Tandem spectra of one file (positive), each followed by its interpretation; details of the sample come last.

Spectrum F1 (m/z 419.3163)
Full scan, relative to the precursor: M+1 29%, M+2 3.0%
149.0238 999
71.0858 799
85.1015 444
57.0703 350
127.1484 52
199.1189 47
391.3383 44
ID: C26H43O4+; most likely C26H42O4 as [M+H]+. No structure assigned. Likely class: Benzene and substituted derivatives. (p = 0.98). RT 1466 s. Energy setting: 40.
Peaks:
m/z 149.0238 C8H5O3+
m/z 127.1484 C9H19+
m/z 85.1015 C6H13+
m/z 71.0858 C5H11+
m/z 57.0703 C4H9+
Structure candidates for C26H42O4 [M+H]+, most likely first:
0.30 Diisononyl phthalate, CC(C)CCCCCCOC(=O)c1ccccc1C(=O)OCCCCCCC(C)C
0.05 Bis(3,5,5-trimethylhexyl) phthalate, CC(CCOC(=O)c1ccccc1C(=O)OCCC(C)CC(C)(C)C)CC(C)(C)C
0.03 bis(2,4-dimethylheptyl) benzene-1,2-dicarboxylate, CCCC(C)CC(C)COC(=O)c1ccccc1C(=O)OCC(C)CC(C)CCC
0.62 other

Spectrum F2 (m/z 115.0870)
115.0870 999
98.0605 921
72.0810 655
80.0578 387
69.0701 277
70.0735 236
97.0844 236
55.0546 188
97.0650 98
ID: Precursor loses NH3 to 98.0605, HNCO to 72.0810. Low-mass fragments fit 98.0605 C5H8NO+, 72.0810 C4H10N+, 69.0701 C5H9+, 55.0546 C4H7+. The spectrum may be mixed. RT 1466 s. Energy setting: 40.

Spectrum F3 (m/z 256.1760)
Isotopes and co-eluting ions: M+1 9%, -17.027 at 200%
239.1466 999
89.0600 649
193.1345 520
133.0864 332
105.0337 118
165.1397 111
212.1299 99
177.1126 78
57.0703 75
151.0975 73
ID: Best ion formula, uncertain: C10H26NO6+. The call may need more than this one scan. RT 1466 s. Energy setting: 40.

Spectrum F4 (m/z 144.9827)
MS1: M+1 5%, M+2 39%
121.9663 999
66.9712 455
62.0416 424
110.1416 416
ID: Reads as inorganic or metal-containing ion. This scan alone may not settle the call. (p = 0.78). RT 1466 s. Energy setting: 40.

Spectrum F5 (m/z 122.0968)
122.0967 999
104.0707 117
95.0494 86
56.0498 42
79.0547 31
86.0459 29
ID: Best ion formula, uncertain: C8H12N+. The spectrum may be mixed. RT 1466 s. Energy setting: 40.

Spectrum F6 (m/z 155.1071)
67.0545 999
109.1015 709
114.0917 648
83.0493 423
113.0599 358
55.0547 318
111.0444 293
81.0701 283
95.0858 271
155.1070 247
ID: C9H15O2+; most likely C9H14O2 as [M+H]+. No structure assigned. (p = 0.90) The spectrum may be mixed. RT 1467 s. Energy setting: 40.
Peaks:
m/z 155.1070 C9H15O2+ (precursor)
m/z 113.0599 C6H9O2+
m/z 111.0444 C6H7O2+
m/z 109.1015 C8H13+
m/z 95.0858 C7H11+
m/z 83.0493 C5H7O+
m/z 81.0701 C6H9+
m/z 67.0545 C5H7+
m/z 55.0547 C4H7+

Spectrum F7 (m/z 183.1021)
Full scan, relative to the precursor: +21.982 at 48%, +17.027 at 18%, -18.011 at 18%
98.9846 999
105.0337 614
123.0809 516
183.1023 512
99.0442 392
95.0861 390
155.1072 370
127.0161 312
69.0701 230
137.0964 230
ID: The ion is C10H15O3+. (p = 1.00). RT 1468 s. Energy setting: 40.
Peaks:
m/z 183.1023 C10H15O3+ (precursor)
m/z 155.1072 C9H15O2+
m/z 137.0964 C9H13O+
m/z 123.0809 C8H11O+
m/z 105.0337 C7H5O+
m/z 99.0442 C5H7O2+
m/z 95.0861 C7H11+
m/z 69.0701 C5H9+

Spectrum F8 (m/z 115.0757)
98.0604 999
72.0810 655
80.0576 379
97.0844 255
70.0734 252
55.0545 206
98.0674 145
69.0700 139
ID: C6H11O2+; most likely C6H10O2 as [M+H]+. No structure assigned. The spectrum may be mixed. RT 1468 s. Energy setting: 40.

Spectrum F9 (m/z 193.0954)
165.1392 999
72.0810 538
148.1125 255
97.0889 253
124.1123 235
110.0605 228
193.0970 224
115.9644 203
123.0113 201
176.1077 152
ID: The ion is C8H14N2NaO2+. This ion alone may not settle the call. The spectrum may be mixed. RT 1468 s. Energy setting: 40.

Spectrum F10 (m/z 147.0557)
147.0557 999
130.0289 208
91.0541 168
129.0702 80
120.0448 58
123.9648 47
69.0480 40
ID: C8H7N2O+; most likely C8H6N2O as [M+H]+. No structure assigned. (p = 0.84) The spectrum may be mixed. RT 1469 s. Energy setting: 40.
Peaks:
m/z 147.0557 C8H7N2O+ (precursor)
m/z 120.0448 C7H6NO+
m/z 91.0541 C7H7+
Structure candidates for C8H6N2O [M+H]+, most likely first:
0.14 3-aminoisoindol-1-one, NC1=NC(=O)c2ccccc21
0.08 2-benzofuran-1,3-diimine, N=C1OC(=N)c2ccccc21
0.05 2H-phthalazin-1-one, O=c1[nH]ncc2ccccc12
0.05 4-quinazolinol, Oc1ncnc2ccccc12
0.68 other

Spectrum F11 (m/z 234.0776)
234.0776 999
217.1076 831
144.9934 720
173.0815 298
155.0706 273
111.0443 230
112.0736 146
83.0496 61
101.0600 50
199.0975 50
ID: C7H17NNaO4S+; most likely C7H17NO4S as [M+Na]+. No structure assigned. The spectrum may be mixed. RT 1469 s. Energy setting: 40.

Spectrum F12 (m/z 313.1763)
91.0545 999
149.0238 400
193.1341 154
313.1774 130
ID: Formula candidates: C15H25N2O5+ 0.96. If right, neutral C15H24N2O5, [M+H]+. If C15H25N2O5+: fragments: 193.1341 C11H17N2O+, 149.0238 C8H5O3+, 91.0545 C7H7+. The spectrum may be mixed. RT 1469 s. Energy setting: 40.

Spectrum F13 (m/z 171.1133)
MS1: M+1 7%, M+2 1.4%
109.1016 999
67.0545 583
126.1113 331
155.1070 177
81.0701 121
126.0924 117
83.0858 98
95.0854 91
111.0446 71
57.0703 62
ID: The ion is C8H15N2O2+. RT 1469 s. Energy setting: 40.

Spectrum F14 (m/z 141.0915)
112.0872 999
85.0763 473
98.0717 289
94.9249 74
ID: C8H13O2+; most likely C8H12O2 as [M+H]+. No structure assigned. The spectrum may be mixed. RT 1469 s. Energy setting: 40.

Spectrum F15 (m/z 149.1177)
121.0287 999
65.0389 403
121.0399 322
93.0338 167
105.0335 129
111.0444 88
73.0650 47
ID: Best ion formula, uncertain: C7H17O3+. The spectrum may be mixed. RT 1470 s. Energy setting: 40.

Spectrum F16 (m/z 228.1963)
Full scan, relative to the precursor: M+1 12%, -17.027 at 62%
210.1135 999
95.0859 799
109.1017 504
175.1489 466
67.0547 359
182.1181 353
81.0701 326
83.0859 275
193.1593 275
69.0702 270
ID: The ion is C13H26NO2+. (p = 1.00). RT 1470 s. Energy setting: 40.
Peaks:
m/z 193.1593 C13H21O+
m/z 175.1489 C13H19+
m/z 109.1017 C8H13+
m/z 95.0859 C7H11+
m/z 83.0859 C6H11+
m/z 81.0701 C6H9+
m/z 69.0702 C5H9+
m/z 67.0547 C5H7+
Structure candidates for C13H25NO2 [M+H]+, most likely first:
0.12 13-aminotridec-8-enoic acid, NCCCCC=CCCCCCCC(=O)O
0.88 other

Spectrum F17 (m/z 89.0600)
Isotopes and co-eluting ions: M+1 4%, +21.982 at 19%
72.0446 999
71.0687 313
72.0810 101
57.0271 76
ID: Best ion formula, uncertain: C4H9O2+. RT 1471 s. Energy setting: 40.

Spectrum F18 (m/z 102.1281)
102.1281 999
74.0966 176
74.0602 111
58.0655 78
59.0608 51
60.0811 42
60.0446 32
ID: [M+H]+ of C6H15N; a weak lead is Triethylamine, CCN(CC)CC or something close to it. Likely class: Organonitrogen compounds. (p = 0.51) The spectrum may be mixed. RT 1471 s. Energy setting: 40.
Peaks:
m/z 102.1281 C6H16N+ (precursor)
m/z 74.0966 C4H12N+
m/z 60.0811 C3H10N+
m/z 58.0655 C3H8N+
Structure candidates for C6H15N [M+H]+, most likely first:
0.47 Triethylamine, CCN(CC)CC
0.53 other

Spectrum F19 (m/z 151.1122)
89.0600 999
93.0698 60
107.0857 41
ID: The ion is C10H15O+. Some main peaks are unassigned, so the spectrum may be mixed. The spectrum may be mixed. RT 1471 s. Energy setting: 40.

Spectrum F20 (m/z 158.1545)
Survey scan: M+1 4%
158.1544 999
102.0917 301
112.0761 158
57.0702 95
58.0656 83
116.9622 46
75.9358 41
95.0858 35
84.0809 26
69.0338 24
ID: C9H20NO+; most likely C9H19NO as [M+H]+. No structure assigned. (p = 0.70). RT 1472 s. Energy setting: 40.
Peaks:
m/z 158.1544 C9H20NO+ (precursor)
m/z 102.0917 C5H12NO+
m/z 95.0858 C7H11+
m/z 84.0809 C5H10N+
m/z 69.0338 C4H5O+
m/z 58.0656 C3H8N+
m/z 57.0702 C4H9+

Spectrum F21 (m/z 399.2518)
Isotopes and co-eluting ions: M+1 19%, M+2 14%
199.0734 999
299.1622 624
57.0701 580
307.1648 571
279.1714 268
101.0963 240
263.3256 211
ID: Tentatively Tri(butoxyethyl)phosphate, CCCCOCCOP(=O)(OCCOCCCC)OCCOCCCC (C18H39O7P, [M+H]+). Likely class: Organic phosphoric acids and derivatives. (p = 0.65). RT 1472 s. Energy setting: 40.
Peaks:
m/z 299.1622 C12H28O6P+
m/z 199.0734 C6H16O5P+
m/z 101.0963 C6H13O+
m/z 57.0701 C4H9+
Structure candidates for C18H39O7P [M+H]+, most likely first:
0.68 Tri(butoxyethyl)phosphate, CCCCOCCOP(=O)(OCCOCCCC)OCCOCCCC
0.06 tris[1-(2-methylpropoxy)ethyl] phosphate, CC(C)COC(C)OP(=O)(OC(C)OCC(C)C)OC(C)OCC(C)C
0.26 other

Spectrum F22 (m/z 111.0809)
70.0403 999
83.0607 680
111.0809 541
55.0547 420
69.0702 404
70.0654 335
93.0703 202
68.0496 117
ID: Precursor loses C2H2O to 69.0702. Low-mass fragments fit 93.0703 C7H9+, 83.0607 C4H7N2+, 70.0654 C4H8N+, 70.0403 C2H4N3+, 69.0702 C5H9+, 68.0496 C4H6N+, 55.0547 C4H7+. The spectrum may be mixed. RT 1472 s. Energy setting: 40.

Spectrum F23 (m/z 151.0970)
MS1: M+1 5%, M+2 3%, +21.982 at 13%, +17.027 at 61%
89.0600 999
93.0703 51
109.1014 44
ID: [M+H]+ of C6H14O4; a weak lead is Triethylene glycol, OCCOCCOCCO or something close to it. (p = 0.51). RT 1472 s. Energy setting: 40.
Peaks:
m/z 89.0600 C4H9O2+
Structure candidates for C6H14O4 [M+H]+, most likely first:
0.45 Triethylene glycol, OCCOCCOCCO
0.55 other

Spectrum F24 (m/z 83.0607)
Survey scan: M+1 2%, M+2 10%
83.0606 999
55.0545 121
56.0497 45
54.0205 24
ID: C4H7N2+; most likely C4H6N2 as [M+H]+. No structure assigned. RT 1472 s. Energy setting: 40.

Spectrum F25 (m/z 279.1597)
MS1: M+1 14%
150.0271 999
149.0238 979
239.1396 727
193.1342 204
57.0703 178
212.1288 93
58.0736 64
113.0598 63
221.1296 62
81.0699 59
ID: The ion is C16H23O4+. Some main peaks are unassigned, so the spectrum may be mixed. RT 1473 s. Energy setting: 40.

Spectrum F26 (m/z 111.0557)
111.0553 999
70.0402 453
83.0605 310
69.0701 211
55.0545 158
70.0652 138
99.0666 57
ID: C5H7N2O+; most likely C5H6N2O as [M+H]+. No structure assigned. The spectrum may be mixed. RT 1473 s. Energy setting: 40.

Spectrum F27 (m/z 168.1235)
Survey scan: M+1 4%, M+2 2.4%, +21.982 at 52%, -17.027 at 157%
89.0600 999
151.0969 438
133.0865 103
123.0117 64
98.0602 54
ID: [M+NH4]+ of C6H14O4; a weak lead is Triethylene glycol, OCCOCCOCCO or something close to it. Likely class: Organooxygen compounds. (p = 0.52). RT 1473 s. Energy setting: 40.
Peaks:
m/z 151.0969 C6H15O4+
m/z 133.0865 C6H13O3+
m/z 89.0600 C4H9O2+
Structure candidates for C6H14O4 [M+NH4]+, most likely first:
0.49 Triethylene glycol, OCCOCCOCCO
0.51 other

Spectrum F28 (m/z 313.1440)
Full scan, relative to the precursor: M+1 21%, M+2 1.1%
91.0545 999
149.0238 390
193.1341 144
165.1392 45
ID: Best ion formula, uncertain: C19H21O4+. This ion alone may not settle the call. (p = 0.70). RT 1473 s. Energy setting: 40.
Peaks:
m/z 149.0238 C8H5O3+
m/z 91.0545 C7H7+

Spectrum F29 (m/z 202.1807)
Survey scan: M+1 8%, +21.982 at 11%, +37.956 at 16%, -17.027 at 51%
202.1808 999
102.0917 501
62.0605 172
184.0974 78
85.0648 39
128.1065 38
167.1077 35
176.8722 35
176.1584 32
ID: [M+H]+ of C11H23NO2; a weak lead is 4-Hydroxy-1-(2-hydroxyethyl)-2,2,6,6-tetramethylpiperidine, CC1(C)CC(O)CC(C)(C)N1CCO or something close to it. (p = 0.51). RT 1474 s. Energy setting: 40.
Peaks:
m/z 202.1808 C11H24NO2+ (precursor)
m/z 128.1065 C7H14NO+
m/z 102.0917 C5H12NO+
m/z 85.0648 C5H9O+
m/z 62.0605 C2H8NO+
Structure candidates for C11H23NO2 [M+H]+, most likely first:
0.38 4-Hydroxy-1-(2-hydroxyethyl)-2,2,6,6-tetramethylpiperidine, CC1(C)CC(O)CC(C)(C)N1CCO
0.04 1-(2-hydroxyethyl)-2,2,5,6-tetramethylpiperidin-4-ol, CC1C(O)CC(C)(C)N(CCO)C1C
0.04 1-(2-hydroxyethyl)-2,2,5,5-tetramethylpiperidin-4-ol, CC1(C)CN(CCO)C(C)(C)CC1O
0.54 other

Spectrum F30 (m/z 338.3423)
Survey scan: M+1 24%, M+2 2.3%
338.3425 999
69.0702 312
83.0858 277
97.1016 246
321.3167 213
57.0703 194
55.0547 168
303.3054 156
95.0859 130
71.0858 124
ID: C22H44NO+; most likely C22H43NO as [M+H]+. No structure assigned. Likely class: Fatty Acyls. (p = 0.94). RT 1474 s. Energy setting: 40.
Peaks:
m/z 338.3425 C22H44NO+ (precursor)
m/z 321.3167 C22H41O+
m/z 303.3054 C22H39+
m/z 97.1016 C7H13+
m/z 95.0859 C7H11+
m/z 83.0858 C6H11+
m/z 71.0858 C5H11+
m/z 69.0702 C5H9+
m/z 57.0703 C4H9+
m/z 55.0547 C4H7+

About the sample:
Instrument: Thermo Q Exactive HF-X Orbitrap
Run type: pooled QC
Method: positive ion data-dependent MS/MS
Sample: material: Blood (serum); chromatography: HILIC; SeQuant ZIC- pHILIC (150 x 2.1mm,5um)
Project: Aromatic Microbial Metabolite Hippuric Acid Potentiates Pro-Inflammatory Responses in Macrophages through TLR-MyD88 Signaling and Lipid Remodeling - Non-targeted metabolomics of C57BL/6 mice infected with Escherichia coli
